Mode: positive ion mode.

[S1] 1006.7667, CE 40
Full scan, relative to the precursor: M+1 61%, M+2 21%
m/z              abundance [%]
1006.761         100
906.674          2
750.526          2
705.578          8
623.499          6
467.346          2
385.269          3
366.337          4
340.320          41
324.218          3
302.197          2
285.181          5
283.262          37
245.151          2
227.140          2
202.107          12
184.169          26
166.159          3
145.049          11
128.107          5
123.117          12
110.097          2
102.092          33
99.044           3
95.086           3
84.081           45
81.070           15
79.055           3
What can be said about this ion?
Small ions: 166.159 C11H20N+, 123.117 C9H15+, 110.097 C7H12N+, 95.086 C7H11+, 84.081 C5H10N+, 81.070 C6H9+, 79.055 C6H7+. Often a marker: 84.081 (lysine or pipecolate immonium); isomers are possible. No confident formula. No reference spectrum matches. tR 4.3 min.

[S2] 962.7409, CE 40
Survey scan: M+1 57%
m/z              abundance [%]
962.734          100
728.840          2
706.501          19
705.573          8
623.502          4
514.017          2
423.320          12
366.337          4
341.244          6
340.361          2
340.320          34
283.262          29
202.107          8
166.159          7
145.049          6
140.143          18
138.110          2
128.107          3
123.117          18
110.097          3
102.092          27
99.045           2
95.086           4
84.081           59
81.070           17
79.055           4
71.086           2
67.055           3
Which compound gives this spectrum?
Small ions: 166.159 C11H20N+, 140.143 C9H18N+, 123.117 C9H15+, 95.086 C7H11+, 84.081 C5H10N+, 81.070 C6H9+, 79.055 C6H7+. Often a marker: 84.081 (lysine or pipecolate immonium); isomers are possible. No confident formula. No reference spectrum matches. tR 4.0 min.

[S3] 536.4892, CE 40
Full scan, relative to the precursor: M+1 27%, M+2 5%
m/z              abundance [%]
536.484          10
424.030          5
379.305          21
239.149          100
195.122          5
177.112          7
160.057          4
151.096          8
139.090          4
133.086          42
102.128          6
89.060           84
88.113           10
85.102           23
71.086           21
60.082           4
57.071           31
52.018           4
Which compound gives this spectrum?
Likely formula C30H62O6 ([M+NH4]+, ion C30H66NO6+). tR 4.2 min.
Fragment ions: 57.071: C4H9+; 71.086: C5H11+; 85.102: C6H13+; 151.096: C6H15O4+; 239.149: C10H23O6+; 379.305: C20H43O6+ (loss of C10H23N)
Ranked candidates for C30H62O6 [M+NH4]+: CCCCCCCCCCOCCOCCOCCOCCOCCOCCCCCCCCCC, p=0.25; CCCCCCCCCCCCCCCCCCCCOCCOCCOCCOCCOCCO (in silico), p=0.10; none of these, p=0.65

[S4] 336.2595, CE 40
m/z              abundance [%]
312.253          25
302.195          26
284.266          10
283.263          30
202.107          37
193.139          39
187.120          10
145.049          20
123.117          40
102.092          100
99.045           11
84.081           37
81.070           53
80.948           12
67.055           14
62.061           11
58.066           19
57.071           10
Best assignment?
Small ions: 123.117 C9H15+, 99.045 C5H7O2+, 84.081 C5H10N+, 81.070 C6H9+, 67.055 C5H7+, 62.061 C2H8NO+, 58.066 C3H8N+, 57.071 C4H9+. Often a marker: 84.081 (lysine or pipecolate immonium); isomers are possible. No confident formula. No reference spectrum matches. The spectrum may be mixed. tR 4.2 min.

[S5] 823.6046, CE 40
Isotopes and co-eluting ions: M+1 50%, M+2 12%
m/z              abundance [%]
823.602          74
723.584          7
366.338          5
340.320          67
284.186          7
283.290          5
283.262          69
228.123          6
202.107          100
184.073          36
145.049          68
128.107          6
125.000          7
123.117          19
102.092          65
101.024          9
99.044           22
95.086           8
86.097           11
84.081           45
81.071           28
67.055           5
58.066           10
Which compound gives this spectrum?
Small ions: 123.117 C9H15+, 101.024 C4H5O3+, 95.086 C7H11+, 86.097 C5H12N+, 84.081 C5H10N+, 81.071 C6H9+, 67.055 C5H7+, 58.066 C3H8N+. Often a marker: 84.081 (lysine or pipecolate immonium); isomers are possible. No confident formula. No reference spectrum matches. tR 4.3 min.

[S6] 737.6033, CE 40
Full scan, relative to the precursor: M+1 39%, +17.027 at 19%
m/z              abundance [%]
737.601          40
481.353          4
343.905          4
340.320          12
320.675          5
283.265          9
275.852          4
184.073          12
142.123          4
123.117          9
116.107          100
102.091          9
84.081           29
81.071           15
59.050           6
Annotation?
Candidate ion formulas, none certain: C43H81N2O7+, score 0.55. If C43H81N2O7+: main product ions: 481.353 C28H49O6+, 283.265 C18H35O2+, 142.123 C8H16NO+, 123.117 C9H15+, 116.107 C6H14NO+, 102.091 C5H12NO+, 84.081 C5H10N+, 81.071 C6H9+, 59.050 C3H7O+. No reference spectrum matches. tR 4.4 min.

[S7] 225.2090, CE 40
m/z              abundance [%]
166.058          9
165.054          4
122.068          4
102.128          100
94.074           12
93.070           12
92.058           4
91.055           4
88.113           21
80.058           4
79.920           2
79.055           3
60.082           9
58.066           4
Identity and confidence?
Small ions: 102.128 C6H16N+, 88.113 C5H14N+, 60.082 C3H10N+. No confident formula. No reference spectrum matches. The spectrum may be mixed. tR 3.9 min.

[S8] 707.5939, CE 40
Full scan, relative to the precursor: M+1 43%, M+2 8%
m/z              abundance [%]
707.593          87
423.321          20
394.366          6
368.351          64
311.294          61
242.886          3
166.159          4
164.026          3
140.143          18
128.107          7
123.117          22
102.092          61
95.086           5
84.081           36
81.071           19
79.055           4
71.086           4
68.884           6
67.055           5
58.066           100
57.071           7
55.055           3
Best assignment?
Best ion formula, uncertain: C42H79N2O6+. tR 4.3 min.
Fragment ions: 57.071: C4H9+; 58.066: C3H8N+; 67.055: C5H7+; 71.086: C5H11+; 79.055: C6H7+; 81.071: C6H9+; 84.081: C5H10N+; 95.086: C7H11+; 102.092: C5H12NO+; 123.117: C9H15+; 128.107: C7H14NO+; 140.143: C9H18N+; 166.159: C11H20N+; 311.294: C20H39O2+; 423.321: C24H43N2O4+; 707.593: precursor
Ranked candidates for C42H78N2O6 [M+H]+: CCCCCCCCCCCCCCCCCC(=O)OCCN1C(C)(C)CC(OC(=O)CCC(=O)OC2CC(C)(C)NC(C)(C)C2)CC1(C)C (in silico), p=0.12; none of these, p=0.88

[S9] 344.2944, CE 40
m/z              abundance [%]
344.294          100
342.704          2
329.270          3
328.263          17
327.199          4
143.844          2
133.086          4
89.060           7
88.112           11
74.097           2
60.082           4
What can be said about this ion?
Small ions: 89.060 C4H9O2+, 88.112 C5H14N+, 74.097 C4H12N+, 60.082 C3H10N+. Often a marker: 89.060 (polyethylene glycol unit); isomers are possible. No confident formula. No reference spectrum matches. The spectrum may be mixed. tR 4.1 min.

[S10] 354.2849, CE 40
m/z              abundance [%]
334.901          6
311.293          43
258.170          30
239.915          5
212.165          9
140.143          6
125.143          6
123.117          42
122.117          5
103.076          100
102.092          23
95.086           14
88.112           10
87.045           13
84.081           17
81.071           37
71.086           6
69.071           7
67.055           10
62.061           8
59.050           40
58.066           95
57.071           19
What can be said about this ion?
The ion is C17H40NO6+. This scan alone may not settle the call. The spectrum may be mixed. tR 4.3 min.
Fragment ions: 57.071: C4H9+; 59.050: C3H7O+; 67.055: C5H7+; 69.071: C5H9+; 71.086: C5H11+; 81.071: C6H9+; 87.045: C4H7O2+; 95.086: C7H11+; 103.076: C5H11O2+; 123.117: C9H15+

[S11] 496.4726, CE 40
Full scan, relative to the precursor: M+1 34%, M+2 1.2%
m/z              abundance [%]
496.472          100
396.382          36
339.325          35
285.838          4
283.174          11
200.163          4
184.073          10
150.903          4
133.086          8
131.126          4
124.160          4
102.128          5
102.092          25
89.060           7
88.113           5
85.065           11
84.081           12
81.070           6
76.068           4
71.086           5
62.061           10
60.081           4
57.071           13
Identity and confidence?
Small ions: 102.128 C6H16N+, 89.060 C4H9O2+, 88.113 C5H14N+, 84.081 C5H10N+, 81.070 C6H9+, 71.086 C5H11+, 62.061 C2H8NO+, 60.081 C3H10N+, 57.071 C4H9+. Often a marker: 89.060 (polyethylene glycol unit), 84.081 (lysine or pipecolate immonium); isomers are possible. No confident formula. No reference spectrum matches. tR 4.3 min.

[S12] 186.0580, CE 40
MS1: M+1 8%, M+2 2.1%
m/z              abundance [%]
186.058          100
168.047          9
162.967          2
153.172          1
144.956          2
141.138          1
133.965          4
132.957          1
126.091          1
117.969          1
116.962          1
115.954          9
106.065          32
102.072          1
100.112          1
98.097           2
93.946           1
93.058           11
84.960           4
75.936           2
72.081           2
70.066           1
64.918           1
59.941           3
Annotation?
Best ion formula, uncertain: C8H12NO2S+. This spectrum alone may not be enough to confirm it. tR 4.1 min.
Fragment ions: 72.081: C4H10N+ (loss of C4H2O2S); 93.058: C6H7N+•; 98.097: C6H12N+ (loss of C2O2S); 106.065: C7H8N+ (loss of CH4O2S); 186.058: precursor

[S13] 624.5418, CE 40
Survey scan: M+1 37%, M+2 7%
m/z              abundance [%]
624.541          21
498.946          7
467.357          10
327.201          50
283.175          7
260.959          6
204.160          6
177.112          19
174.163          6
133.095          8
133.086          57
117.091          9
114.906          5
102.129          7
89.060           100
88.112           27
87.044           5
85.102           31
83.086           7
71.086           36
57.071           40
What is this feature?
Best ion formula, uncertain: C34H74NO8+. tR 3.7 min.
Fragment ions: 57.071: C4H9+; 71.086: C5H11+; 83.086: C6H11+; 85.102: C6H13+; 87.044: C4H7O2+; 117.091: C6H13O2+; 204.160: C10H22NO3+; 283.175: C12H27O7+; 327.201: C14H31O8+; 467.357: C24H51O8+ (loss of C10H23N); 624.541: precursor

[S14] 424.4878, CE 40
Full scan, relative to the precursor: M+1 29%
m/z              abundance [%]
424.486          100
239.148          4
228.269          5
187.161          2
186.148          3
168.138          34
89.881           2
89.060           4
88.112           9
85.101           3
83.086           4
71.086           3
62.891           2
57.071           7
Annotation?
The ion is C29H62N+. This scan alone may not settle the call. tR 3.9 min.

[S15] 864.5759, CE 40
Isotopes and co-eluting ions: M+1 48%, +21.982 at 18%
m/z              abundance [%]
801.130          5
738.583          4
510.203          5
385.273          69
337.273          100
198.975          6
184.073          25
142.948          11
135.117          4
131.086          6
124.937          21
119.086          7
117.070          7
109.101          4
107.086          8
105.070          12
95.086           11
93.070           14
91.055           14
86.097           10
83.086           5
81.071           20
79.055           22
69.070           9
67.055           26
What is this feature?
Small ions: 131.086 C10H11+, 119.086 C9H11+, 117.070 C9H9+, 107.086 C8H11+, 105.070 C8H9+, 95.086 C7H11+, 93.070 C7H9+, 91.055 C7H7+, 86.097 C5H12N+, 83.086 C6H11+, 81.071 C6H9+, 79.055 C6H7+, 69.070 C5H9+, 67.055 C5H7+. No confident formula. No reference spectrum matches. tR 3.8 min.

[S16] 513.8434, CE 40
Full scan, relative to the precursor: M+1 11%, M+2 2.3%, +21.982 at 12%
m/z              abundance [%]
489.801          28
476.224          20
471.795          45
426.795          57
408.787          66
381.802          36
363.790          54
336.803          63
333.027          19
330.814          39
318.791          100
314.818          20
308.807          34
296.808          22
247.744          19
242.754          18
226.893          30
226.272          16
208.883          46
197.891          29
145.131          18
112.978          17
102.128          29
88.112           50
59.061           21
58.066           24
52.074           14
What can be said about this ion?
Reads as inorganic or metal-containing ion. tR 3.8 min.

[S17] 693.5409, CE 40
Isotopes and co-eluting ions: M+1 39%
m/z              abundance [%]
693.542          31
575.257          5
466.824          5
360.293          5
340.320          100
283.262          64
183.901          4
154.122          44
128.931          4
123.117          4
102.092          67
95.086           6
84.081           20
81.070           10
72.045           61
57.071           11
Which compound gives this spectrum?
Small ions: 95.086 C7H11+, 84.081 C5H10N+, 81.070 C6H9+, 72.045 C3H6NO+, 57.071 C4H9+. Often a marker: 84.081 (lysine or pipecolate immonium); isomers are possible. Candidate ion formulas, none certain: C40H73N2O7+, score 0.33. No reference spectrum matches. tR 4.4 min.

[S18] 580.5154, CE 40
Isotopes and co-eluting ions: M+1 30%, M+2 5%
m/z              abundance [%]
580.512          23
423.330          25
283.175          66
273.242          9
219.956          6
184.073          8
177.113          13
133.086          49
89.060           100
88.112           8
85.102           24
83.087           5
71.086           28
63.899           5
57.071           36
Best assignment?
Likely formula C32H66O7 ([M+NH4]+, ion C32H70NO7+). tR 3.9 min.
Fragment ions: 57.071: C4H9+; 71.086: C5H11+; 83.087: C6H11+; 85.102: C6H13+; 273.242: C16H33O3+; 283.175: C12H27O7+; 580.512: precursor
Ranked candidates for C32H66O7 [M+NH4]+: CCCCCCCCCCOCCOCCOCCOCCOCCOCCOCCCCCCCCCC, p=0.10; CCCCCCCCCCCCCCCCCCCCOCCOCCOCCOCCOCCOCCO (in silico), p=0.10; none of these, p=0.80

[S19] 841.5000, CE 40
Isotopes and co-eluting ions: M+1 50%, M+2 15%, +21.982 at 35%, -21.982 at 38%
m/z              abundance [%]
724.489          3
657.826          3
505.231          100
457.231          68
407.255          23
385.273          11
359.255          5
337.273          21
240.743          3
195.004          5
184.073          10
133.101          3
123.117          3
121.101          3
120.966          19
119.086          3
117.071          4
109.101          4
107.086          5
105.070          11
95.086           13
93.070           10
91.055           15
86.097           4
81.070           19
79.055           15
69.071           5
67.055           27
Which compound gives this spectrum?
Best ion formula, uncertain: C46H75NaO10P+. tR 3.8 min.
Fragment ions: 67.055: C5H7+; 69.071: C5H9+; 79.055: C6H7+; 81.070: C6H9+; 91.055: C7H7+; 93.070: C7H9+; 95.086: C7H11+; 105.070: C8H9+; 107.086: C8H11+; 117.071: C9H9+; 195.004: C3H9NaO6P+; 359.255: C21H36NaO3+

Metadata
Organism: Mus musculus
Acquired on: Thermo Q Exactive Plus Orbitrap
Genotype: Fgf21 floxed control (wild type)
Method: positive ion mode, reversed phase C18
Material: heart
Treatment: sham surgery (control)
Time: 3 days post-surgery
This injection: timepoint: 3 Days
Dataset: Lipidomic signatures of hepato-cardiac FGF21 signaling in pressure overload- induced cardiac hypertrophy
